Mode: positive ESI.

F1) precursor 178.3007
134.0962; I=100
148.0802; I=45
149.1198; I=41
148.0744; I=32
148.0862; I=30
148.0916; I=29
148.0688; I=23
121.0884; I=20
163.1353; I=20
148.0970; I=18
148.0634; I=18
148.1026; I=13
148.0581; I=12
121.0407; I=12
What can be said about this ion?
Not annotated. tR 1125 s.

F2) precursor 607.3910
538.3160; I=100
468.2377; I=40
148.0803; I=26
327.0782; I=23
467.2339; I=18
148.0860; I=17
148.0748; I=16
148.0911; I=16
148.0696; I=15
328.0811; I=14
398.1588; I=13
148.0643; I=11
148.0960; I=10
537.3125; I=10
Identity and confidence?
Ion formula probably C38H56O4P+. This ion alone may not settle the call. tR 1126 s.

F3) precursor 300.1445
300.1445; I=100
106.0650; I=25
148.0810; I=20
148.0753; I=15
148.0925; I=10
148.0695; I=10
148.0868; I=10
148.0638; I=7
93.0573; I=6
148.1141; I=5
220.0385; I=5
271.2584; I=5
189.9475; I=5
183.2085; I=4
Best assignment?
Fragments with one fitting formula: 106.0650 C7H8N+. tR 1123 s.

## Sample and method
Sample origin: Escherichia coli
MS platform: Orbitrap Fusion Lumos
Preparation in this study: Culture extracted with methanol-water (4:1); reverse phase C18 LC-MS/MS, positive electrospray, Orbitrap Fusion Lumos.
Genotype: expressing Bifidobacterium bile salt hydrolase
Material: bacterial culture
Treatment: untreated
Extract: methanol-water (4:1)
Bile acid set: unconjugated (CD)
Method: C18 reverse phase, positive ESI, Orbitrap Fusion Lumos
Strain: BL21(DE3)
Title: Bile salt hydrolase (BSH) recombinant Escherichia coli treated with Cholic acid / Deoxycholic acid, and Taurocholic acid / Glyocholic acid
